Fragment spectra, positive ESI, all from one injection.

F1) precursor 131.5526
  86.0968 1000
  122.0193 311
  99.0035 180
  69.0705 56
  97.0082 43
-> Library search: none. No confident formula. It comes off at 430 s.

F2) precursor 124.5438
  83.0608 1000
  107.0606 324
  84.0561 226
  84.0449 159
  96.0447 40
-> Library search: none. No confident formula. It comes off at 435 s.

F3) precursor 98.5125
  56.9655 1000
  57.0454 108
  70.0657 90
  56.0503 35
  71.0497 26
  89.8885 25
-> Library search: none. No confident formula. It comes off at 432 s.

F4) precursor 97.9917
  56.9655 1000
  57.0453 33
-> Likely inorganic or metal-containing ion. This scan alone may not settle the call. It comes off at 426 s.

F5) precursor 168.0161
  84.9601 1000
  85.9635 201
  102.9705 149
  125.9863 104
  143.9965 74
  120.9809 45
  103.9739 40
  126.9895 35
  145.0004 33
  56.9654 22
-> Likely inorganic or metal-containing ion. It comes off at 429 s.

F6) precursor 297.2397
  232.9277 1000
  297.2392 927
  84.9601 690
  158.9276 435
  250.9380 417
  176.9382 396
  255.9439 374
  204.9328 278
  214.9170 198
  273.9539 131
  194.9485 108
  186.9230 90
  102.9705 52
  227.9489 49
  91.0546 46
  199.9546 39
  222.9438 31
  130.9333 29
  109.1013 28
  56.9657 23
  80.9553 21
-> Likely inorganic or metal-containing ion. It comes off at 431 s.

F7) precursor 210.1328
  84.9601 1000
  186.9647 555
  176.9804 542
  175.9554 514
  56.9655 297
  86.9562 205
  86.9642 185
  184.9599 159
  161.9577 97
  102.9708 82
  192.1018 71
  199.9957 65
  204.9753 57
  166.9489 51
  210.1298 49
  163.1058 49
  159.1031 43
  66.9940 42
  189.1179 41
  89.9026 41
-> Likely inorganic or metal-containing ion. It comes off at 431 s.

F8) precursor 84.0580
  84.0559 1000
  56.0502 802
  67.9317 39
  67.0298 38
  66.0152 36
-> The ion is C3H6N3+. It comes off at 429 s.

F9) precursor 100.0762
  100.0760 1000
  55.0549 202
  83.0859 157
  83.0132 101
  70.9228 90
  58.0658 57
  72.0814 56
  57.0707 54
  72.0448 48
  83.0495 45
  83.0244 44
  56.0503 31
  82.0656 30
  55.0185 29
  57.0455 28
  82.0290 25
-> C5H10NO+; most likely C5H9NO as [M+H]+. No structure assigned. It comes off at 426 s.
Annotated peaks: 55.0185 C3H3O+ (C2H7N lost); 55.0549 C4H7+ (CH3NO lost); 56.0503 C3H6N+ (C2H4O lost); 57.0707 C4H9+ (HNCO lost); 58.0658 C3H8N+ (C2H2O lost); 72.0448 C3H6NO+ (C2H4 lost); 72.0814 C4H10N+ (CO lost); 82.0656 C5H8N+ (H2O lost); 83.0495 C5H7O+ (NH3 lost); 100.0760 precursor

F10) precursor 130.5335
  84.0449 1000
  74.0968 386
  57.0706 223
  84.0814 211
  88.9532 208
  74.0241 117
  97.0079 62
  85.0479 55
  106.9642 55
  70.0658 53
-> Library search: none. No confident formula. It comes off at 435 s.

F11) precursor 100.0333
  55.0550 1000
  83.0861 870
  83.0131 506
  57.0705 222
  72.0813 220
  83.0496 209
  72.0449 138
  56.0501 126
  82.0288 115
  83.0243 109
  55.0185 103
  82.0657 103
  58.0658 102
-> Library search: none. No confident formula. Fragments with one fitting formula: 55.0550 C4H7+. It comes off at 436 s.

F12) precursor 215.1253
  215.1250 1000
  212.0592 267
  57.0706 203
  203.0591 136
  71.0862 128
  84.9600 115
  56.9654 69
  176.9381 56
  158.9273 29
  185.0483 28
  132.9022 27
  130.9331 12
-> Likely inorganic or metal-containing ion. This scan alone may not settle the call. It comes off at 439 s.

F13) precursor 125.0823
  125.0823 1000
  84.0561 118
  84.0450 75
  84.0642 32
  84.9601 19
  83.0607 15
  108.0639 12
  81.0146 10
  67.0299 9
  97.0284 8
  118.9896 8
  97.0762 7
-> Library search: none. No confident formula. Fragments with one fitting formula: 97.0762 C5H9N2+, 84.0450 C4H6NO+, 83.0607 C4H7N2+, 67.0299 C3H3N2+. It comes off at 425 s.

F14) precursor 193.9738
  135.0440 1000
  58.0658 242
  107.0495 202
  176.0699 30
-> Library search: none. No confident formula. It comes off at 433 s.

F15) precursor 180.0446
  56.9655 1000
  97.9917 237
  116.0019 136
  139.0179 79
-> Probably not a sample metabolite as such: calcium adduct ion, CaC6H10N3O+. It comes off at 439 s.

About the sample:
Instrument: Q Exactive Plus
Method: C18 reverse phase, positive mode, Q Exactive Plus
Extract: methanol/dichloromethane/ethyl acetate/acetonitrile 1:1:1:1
State: OK
Setting: city: Choctaw
Material: backyard soil
Project: Universtiy of Oklahoma USA soils 2019
